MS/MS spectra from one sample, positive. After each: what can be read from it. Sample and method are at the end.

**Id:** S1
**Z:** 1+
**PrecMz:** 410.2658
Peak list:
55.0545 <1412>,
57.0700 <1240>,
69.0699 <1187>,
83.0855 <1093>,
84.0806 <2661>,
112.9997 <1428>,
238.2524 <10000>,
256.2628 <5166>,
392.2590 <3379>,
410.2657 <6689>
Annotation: Probably LPE O-14:1, C19H40NO6P, as [M+H]+. Elutes at 7.0 min.

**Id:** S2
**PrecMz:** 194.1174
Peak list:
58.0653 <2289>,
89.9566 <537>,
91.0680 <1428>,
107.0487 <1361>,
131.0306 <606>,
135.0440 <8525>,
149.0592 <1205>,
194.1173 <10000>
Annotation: Mass differences fit C2H7N to 149.0592, C3H9N to 135.0440. Tentatively (4-carboxyphenyl)methyl-trimethylazanium, C[N+](C)(C)Cc1ccc(C(=O)O)cc1 (C11H16NO2, [M]+). Elutes at 9.1 min.
Ranked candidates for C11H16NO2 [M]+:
(4-carboxyphenyl)methyl-trimethylazanium, C[N+](C)(C)Cc1ccc(C(=O)O)cc1 56%
(3-carboxyphenyl)methyl-trimethylazanium, C[N+](C)(C)Cc1cccc(C(=O)O)c1 6%
not listed 38%

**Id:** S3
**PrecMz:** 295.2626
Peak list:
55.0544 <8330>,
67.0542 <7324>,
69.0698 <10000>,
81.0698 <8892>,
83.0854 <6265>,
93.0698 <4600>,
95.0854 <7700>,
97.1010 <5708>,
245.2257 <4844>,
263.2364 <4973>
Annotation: Mass differences fit CH4O to 263.2364. A weak lead: FA 18:1;O methyl ester, C19H36O3, [M+H-H2O]+. Elutes at 6.9 min.

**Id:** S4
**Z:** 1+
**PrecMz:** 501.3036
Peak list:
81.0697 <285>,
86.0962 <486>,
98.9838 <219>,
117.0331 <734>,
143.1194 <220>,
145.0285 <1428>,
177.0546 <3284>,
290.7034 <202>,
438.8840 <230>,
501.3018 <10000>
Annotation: Low-mass fragments fit 86.0962 C5H12N+, 81.0697 C6H9+. Elutes at 7.6 min.

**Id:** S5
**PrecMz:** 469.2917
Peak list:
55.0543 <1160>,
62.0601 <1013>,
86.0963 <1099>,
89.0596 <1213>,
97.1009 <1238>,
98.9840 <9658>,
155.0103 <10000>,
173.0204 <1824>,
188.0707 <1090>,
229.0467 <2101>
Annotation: Low-mass fragments fit 97.1009 C7H13+, 89.0596 C4H9O2+, 55.0543 C4H7+. Elutes at 8.3 min.

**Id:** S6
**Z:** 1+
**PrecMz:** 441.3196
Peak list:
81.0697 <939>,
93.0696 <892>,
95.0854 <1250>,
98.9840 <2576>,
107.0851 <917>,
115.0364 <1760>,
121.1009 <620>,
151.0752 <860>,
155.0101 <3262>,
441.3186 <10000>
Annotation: Low-mass fragments fit 107.0851 C8H11+, 95.0854 C7H11+, 81.0697 C6H9+. Elutes at 8.5 min.

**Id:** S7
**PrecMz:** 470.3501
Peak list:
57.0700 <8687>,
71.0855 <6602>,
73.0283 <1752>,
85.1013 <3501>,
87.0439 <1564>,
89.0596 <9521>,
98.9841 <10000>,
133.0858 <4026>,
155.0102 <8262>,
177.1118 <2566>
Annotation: Low-mass fragments fit 89.0596 C4H9O2+, 71.0855 C5H11+, 57.0700 C4H9+. Often a marker: 89.0596 (polyethylene glycol unit); isomers are possible. Elutes at 8.1 min.

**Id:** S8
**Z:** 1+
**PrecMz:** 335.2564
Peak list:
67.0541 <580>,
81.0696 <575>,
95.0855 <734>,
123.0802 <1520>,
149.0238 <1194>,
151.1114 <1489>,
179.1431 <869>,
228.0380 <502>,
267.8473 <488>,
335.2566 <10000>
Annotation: Ion C19H36NaO3+, likely [M+Na]+ of C19H36O3; structure open. Another ion of the same compound would help confirm this. Elutes at 8.7 min.

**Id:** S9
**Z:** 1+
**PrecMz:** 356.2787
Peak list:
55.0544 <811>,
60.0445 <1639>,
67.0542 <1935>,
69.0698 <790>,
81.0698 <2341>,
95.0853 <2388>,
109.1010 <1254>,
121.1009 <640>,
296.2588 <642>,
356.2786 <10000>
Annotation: Mass differences fit C2H4O2 to 296.2588. Ion C20H38NO4+, likely [M+H]+ of C20H37NO4; structure open. Elutes at 7.1 min.

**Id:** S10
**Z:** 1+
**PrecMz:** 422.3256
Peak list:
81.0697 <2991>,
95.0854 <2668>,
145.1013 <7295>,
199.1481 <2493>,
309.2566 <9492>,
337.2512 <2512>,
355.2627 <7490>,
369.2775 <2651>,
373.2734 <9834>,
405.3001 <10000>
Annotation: Mass differences fit NH3 to 405.3001. [M+NH4]+ of C25H40O4; probably methyl (3alpha)-3-hydroxy-12-oxocholan-24-oate, COC(=O)CCC(C)C1CCC2C3CCC4CC(O)CCC4(C)C3CC(=O)C12C or a near isomer. Class: Steroids and steroid derivatives. Elutes at 7.3 min.
Ranked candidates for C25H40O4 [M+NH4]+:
methyl (3alpha)-3-hydroxy-12-oxocholan-24-oate, COC(=O)CCC(C)C1CCC2C3CCC4CC(O)CCC4(C)C3CC(=O)C12C 34%
COC1CCC2(C)C(CCC3C2CC(=O)C2(C)C(C(C)CCC(=O)O)CCC32)C1 9%
COC(=O)CCC(C)C1CCC2C3CCC4CCCCC4(C)C3C(O)C(=O)C12C 3%
not listed 54%

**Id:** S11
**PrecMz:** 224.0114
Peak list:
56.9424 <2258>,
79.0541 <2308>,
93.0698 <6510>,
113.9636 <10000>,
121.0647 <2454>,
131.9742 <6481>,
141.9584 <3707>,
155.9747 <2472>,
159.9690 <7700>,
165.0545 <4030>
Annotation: Likely inorganic or metal-containing ion. A better scan would help confirm this. Elutes at 9.1 min.

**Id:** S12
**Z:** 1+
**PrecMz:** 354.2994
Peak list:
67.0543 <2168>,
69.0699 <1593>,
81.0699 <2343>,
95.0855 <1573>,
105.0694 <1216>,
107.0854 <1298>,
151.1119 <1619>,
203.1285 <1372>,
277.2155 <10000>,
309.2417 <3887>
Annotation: Mass differences fit C2H7N to 309.2417. Ion C21H40NO3+, likely [M+NH4]+ of C21H36O3; structure open. Elutes at 8.2 min.
Ranked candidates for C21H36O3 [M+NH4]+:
CCCCCc1ccc(CCCCCCCCCCCC(=O)O)o1 (in silico) 7%
propan-2-yl 9-(5-pentylfuran-2-yl)nonanoate, CCCCCc1ccc(CCCCCCCCC(=O)OC(C)C)o1 7%
not listed 86%

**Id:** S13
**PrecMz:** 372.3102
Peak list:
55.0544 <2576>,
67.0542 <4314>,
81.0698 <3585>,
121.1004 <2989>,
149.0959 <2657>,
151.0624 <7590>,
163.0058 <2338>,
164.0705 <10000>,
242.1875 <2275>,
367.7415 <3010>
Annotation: Best ion formula, uncertain: C21H42NO4+. Elutes at 7.2 min.

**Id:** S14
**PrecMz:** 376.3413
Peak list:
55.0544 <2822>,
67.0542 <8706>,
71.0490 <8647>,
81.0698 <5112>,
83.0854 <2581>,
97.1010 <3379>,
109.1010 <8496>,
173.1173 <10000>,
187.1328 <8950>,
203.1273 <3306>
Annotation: Best ion formula, uncertain: C21H46NO4+. The call may need more than this one scan. Elutes at 7.0 min.

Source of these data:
Organism or sample type: Mus musculus
Acquired on: Q Exactive
Extract: 70% methanol
Material: feces
Genotype: heterozygous Baat knockout
Project: BAAT knockout mouse metabolome
